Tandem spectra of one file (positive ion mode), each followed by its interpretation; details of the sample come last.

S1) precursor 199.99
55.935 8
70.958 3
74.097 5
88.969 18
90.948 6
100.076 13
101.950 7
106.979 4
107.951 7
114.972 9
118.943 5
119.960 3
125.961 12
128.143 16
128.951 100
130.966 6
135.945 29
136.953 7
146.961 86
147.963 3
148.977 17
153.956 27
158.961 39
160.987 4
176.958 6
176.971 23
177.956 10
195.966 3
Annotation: Likely inorganic or metal-containing ion. Retention time: 2.1 min.

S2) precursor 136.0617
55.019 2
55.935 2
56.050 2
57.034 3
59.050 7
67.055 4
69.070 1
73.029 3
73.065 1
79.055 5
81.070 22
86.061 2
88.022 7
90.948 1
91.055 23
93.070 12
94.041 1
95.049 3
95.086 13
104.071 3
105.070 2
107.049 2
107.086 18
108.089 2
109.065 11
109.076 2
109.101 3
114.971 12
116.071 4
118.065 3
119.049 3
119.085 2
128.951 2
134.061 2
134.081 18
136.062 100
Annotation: By mass alone: 107.049 C7H7O+, 104.071 C4H10NO2+, 95.049 C6H7O+, 91.055 C7H7+, 86.061 C4H8NO+, 73.065 C4H9O+, 73.029 C3H5O2+, 69.070 C5H9+, 67.055 C5H7+, 59.050 C3H7O+, 57.034 C3H5O+. Possible markers: 91.055 (benzyl or tropylium). Formula: undetermined. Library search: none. Retention time: 2.1 min.

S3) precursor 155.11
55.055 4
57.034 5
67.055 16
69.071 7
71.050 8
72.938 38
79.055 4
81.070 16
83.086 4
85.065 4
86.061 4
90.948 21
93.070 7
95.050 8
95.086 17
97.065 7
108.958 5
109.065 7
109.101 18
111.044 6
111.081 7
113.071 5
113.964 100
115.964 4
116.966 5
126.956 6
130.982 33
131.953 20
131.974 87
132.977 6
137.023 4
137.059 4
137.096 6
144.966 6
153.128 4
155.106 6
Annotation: Formula: undetermined. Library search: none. Retention time: 2.2 min.

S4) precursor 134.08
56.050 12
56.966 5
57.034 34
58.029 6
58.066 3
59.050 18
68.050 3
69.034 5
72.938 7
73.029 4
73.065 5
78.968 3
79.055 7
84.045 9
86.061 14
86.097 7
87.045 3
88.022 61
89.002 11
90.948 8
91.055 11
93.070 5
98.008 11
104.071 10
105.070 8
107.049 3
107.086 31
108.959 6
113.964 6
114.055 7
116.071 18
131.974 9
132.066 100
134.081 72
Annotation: By mass alone: 132.066 C5H10NO3+, 116.071 C5H10NO2+, 104.071 C4H10NO2+, 86.097 C5H12N+, 86.061 C4H8NO+, 59.050 C3H7O+, 58.029 C2H4NO+. Formula: undetermined. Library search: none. Retention time: 2.2 min.

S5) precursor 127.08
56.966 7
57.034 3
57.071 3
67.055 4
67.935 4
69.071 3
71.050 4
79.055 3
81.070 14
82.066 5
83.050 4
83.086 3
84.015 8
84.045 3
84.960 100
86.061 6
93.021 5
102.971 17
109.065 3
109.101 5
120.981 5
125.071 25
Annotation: Formula: undetermined. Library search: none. Retention time: 2.2 min.

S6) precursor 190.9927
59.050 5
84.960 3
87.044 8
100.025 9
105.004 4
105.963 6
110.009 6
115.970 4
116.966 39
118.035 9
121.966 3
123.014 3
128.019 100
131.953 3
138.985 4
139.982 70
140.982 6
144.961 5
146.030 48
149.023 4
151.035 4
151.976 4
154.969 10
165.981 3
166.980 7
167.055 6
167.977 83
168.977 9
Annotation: Likely inorganic or metal-containing ion. Retention time: 2.3 min.

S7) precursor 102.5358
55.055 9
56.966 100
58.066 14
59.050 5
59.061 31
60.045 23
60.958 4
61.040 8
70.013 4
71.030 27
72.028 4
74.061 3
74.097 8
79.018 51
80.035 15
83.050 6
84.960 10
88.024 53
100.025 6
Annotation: Formula: undetermined. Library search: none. Retention time: 2.3 min.

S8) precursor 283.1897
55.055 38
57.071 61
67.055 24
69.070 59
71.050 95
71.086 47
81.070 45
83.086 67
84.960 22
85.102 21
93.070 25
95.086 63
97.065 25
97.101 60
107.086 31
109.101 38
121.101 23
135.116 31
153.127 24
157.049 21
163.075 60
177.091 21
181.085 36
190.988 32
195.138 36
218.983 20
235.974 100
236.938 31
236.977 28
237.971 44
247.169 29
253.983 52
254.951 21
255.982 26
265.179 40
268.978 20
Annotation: By mass alone: 121.101 C9H13+, 109.101 C8H13+, 107.086 C8H11+, 97.101 C7H13+, 97.065 C6H9O+, 95.086 C7H11+, 93.070 C7H9+, 85.102 C6H13+, 83.086 C6H11+, 81.070 C6H9+, 71.086 C5H11+, 71.050 C4H7O+, 69.070 C5H9+, 67.055 C5H7+, 57.071 C4H9+. Formula: undetermined. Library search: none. Retention time: 2.3 min.

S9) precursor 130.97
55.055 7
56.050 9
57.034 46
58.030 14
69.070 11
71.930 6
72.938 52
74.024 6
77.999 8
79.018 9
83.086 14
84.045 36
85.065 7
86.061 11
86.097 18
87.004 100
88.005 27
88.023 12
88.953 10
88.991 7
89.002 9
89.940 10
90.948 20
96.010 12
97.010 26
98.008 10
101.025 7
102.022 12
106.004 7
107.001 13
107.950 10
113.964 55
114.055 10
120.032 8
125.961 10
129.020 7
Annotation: Formula: undetermined. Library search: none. Retention time: 2.4 min.

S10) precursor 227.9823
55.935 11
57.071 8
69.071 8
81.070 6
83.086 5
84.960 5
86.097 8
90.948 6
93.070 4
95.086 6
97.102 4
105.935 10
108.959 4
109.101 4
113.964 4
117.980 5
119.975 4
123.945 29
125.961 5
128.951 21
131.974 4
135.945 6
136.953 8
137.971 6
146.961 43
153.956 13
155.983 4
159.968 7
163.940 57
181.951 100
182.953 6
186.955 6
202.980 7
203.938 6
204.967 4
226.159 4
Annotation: Likely inorganic or metal-containing ion. Retention time: 2.4 min.

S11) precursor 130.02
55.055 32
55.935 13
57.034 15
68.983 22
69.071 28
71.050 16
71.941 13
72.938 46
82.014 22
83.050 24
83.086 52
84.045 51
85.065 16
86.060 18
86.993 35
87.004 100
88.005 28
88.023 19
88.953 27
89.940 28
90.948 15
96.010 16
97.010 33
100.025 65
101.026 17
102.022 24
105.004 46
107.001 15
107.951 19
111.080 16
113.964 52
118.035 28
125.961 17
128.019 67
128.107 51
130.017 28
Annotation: By mass alone: 84.045 C4H6NO+, 83.050 C5H7O+. Possible markers: 84.045 (glutamate or glutamine fragment). Formula: undetermined. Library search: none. Retention time: 2.4 min.

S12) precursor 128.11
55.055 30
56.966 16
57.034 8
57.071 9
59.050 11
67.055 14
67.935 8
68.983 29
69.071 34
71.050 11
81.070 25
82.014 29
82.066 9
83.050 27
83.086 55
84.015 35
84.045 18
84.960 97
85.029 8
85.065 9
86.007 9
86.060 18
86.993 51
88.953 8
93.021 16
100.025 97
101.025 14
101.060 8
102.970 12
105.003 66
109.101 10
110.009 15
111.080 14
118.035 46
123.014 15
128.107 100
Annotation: Formula: undetermined. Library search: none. Retention time: 2.4 min.

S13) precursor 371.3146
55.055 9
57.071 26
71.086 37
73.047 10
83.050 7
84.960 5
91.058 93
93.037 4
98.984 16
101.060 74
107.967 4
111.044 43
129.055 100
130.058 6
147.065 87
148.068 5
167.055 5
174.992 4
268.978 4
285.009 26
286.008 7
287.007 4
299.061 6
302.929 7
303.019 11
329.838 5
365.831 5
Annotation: By mass alone: 129.055 C6H9O3+, 111.044 C6H7O2+, 101.060 C5H9O2+, 83.050 C5H7O+, 71.086 C5H11+, 57.071 C4H9+, 55.055 C4H7+. Formula: undetermined. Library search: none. Retention time: 2.4 min.

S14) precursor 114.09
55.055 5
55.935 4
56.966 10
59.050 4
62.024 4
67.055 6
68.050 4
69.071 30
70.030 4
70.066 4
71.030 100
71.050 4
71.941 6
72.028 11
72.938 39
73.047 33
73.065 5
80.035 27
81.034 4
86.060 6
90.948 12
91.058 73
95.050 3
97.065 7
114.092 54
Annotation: By mass alone: 97.065 C6H9O+, 86.060 C4H8NO+. Formula: undetermined. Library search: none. Retention time: 2.4 min.

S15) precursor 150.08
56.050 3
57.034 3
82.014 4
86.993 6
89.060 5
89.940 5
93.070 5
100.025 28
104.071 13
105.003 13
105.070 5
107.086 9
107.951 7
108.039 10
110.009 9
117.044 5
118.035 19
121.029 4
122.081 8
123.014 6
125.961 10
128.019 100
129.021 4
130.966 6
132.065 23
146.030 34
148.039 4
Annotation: By mass alone: 105.070 C8H9+. Formula: undetermined. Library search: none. Retention time: 2.4 min.

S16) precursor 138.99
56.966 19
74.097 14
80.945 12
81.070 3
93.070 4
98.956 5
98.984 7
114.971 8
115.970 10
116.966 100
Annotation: Likely inorganic or metal-containing ion. Retention time: 2.4 min.

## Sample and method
Source: Nostoc punctiforme
MS platform: Q Exactive
Preparation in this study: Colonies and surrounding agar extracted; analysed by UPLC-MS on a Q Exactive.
Genotype: pks2 knockout
Medium: BG110 agar (no nitrogen)
Extract: colony and surrounding agar
Strain: ATCC 29133 (PCC 73102)
Dataset: Nostoc punctiforme ATCC 29133
